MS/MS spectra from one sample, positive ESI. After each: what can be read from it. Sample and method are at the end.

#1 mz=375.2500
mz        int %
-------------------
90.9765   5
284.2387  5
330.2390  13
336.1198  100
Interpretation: Ion formula probably C21H36NaO4+. Another ion of the same compound would help confirm this. Much of the strong signal is not assigned to this ion. Eluted at 5.4 min.

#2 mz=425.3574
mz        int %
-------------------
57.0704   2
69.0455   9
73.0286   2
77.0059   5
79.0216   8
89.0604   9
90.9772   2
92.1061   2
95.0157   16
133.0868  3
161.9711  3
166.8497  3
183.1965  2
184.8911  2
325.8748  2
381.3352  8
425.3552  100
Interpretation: No formula scored well. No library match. Eluted at 5.4 min.

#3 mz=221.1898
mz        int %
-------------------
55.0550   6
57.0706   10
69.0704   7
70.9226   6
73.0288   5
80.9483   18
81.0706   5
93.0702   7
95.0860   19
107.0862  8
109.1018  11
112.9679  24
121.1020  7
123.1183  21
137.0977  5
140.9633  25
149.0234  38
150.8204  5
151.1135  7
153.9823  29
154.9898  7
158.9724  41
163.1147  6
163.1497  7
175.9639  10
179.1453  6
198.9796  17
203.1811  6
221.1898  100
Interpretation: C15H25O+; most likely C15H24O as [M+H]+. No structure assigned. Much of the strong signal is not assigned to this ion. Eluted at 5.4 min.

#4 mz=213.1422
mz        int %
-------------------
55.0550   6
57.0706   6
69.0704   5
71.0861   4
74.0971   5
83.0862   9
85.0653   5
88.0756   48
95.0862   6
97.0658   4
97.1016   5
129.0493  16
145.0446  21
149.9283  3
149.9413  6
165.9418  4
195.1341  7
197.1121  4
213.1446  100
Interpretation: No formula scored well. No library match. Eluted at 5.4 min.

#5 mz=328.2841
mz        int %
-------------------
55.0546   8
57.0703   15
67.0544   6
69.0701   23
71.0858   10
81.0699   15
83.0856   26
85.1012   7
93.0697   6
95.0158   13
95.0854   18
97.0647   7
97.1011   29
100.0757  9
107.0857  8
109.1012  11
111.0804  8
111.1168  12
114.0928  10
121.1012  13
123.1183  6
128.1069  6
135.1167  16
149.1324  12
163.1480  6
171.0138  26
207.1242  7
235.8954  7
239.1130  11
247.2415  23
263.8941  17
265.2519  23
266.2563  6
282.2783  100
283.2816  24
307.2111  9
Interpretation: C19H38NO3+; most likely C19H37NO3 as [M+H]+. No structure assigned. Eluted at 5.4 min.
Fragment ions: 282.2783: C18H36NO+ loss of CH2O2 | 265.2519: C18H33O+ loss of CH5NO2 | 247.2415: C18H31+ loss of CH7NO3 | 163.1480: C12H19+ | 149.1324: C11H17+ | 135.1167: C10H15+ | 128.1069: C7H14NO+ | 121.1012: C9H13+ | 111.1168: C8H15+ | 111.0804: C7H11O+ | 109.1012: C8H13+ | 107.0857: C8H11+ | 100.0757: C5H10NO+ | 97.1011: C7H13+ | 97.0647: C6H9O+ | 95.0854: C7H11+ | 93.0697: C7H9+ | 85.1012: C6H13+ | 83.0856: C6H11+ | 81.0699: C6H9+ | 71.0858: C5H11+ | 69.0701: C5H9+ | 67.0544: C5H7+ | 57.0703: C4H9+ | 55.0546: C4H7+

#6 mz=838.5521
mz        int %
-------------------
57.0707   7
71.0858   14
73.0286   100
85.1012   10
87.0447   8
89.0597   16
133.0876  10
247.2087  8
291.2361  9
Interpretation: C42H80NO15+; most likely C42H76O15 as [M+NH4]+. No structure assigned. Eluted at 5.4 min.
Fragment ions: 89.0597: C4H9O2+ | 87.0447: C4H7O2+ | 85.1012: C6H13+ | 73.0286: C3H5O2+ | 71.0858: C5H11+ | 57.0707: C4H9+
Structure candidates for C42H76O15 [M+NH4]+, most likely first: CCCCCCCCCc1ccc(OCCOCCOCCOCCOCCOCCOCCOCCOCCOCCOCCOCCOCCC(=O)O)cc1 (20%) | CCCCCCCCCc1ccc(OCCOCCOCCOCCOCCOCCOCCOCCOCCOCCOCCOCCOCCOC=O)cc1 (in silico) (13%) | CCCCCCCCCc1ccc(OCCOCCOCCOCCOCCOCCOCCOCCOCCOCCOCCOCCOCC(=O)OC)cc1 (5%) | something else (62%)

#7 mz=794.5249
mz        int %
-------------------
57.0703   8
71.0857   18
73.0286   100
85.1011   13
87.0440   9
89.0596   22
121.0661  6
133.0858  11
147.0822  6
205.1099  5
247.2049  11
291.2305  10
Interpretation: C40H76NO14+; most likely C40H72O14 as [M+NH4]+. No structure assigned. Eluted at 5.4 min.
Fragment ions: 291.2305: C19H31O2+ | 247.2049: C17H27O+ | 133.0858: C6H13O3+ | 89.0596: C4H9O2+ | 87.0440: C4H7O2+ | 85.1011: C6H13+ | 73.0286: C3H5O2+ | 71.0857: C5H11+ | 57.0703: C4H9+
Structure candidates for C40H72O14 [M+NH4]+, most likely first: CCCCCCCCCc1ccc(OCCOCCOCCOCCOCCOCCOCCOCCOCCOCCOCCOCC(=O)OC)cc1 (12%) | CCCCCCCCCc1ccc(OCCOCCOCCOCCOCCOCCOCCOCCOCCOCCOCCOCCC(=O)O)cc1 (10%) | CCCCCCCCCc1ccc(OCCOCCOCCOCCOCCOCCOCCOCCOCCOCCOCCOCCOC=O)cc1 (in silico) (6%) | something else (72%)

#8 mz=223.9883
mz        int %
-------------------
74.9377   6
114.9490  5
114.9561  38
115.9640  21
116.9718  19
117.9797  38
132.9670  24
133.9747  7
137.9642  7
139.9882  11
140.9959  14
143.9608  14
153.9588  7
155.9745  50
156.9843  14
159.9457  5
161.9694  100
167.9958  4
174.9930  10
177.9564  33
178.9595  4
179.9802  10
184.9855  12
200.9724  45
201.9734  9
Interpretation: Likely inorganic or metal-containing ion. Eluted at 5.4 min.

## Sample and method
Instrument: Q Exactive
Preparation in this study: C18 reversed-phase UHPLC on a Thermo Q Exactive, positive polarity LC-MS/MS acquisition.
Run details: method: C18 RP-UHPLC, positive mode, Q Exactive; run type: standard
Data set: ONR HumanStudy
Keywords: Sleep
Repository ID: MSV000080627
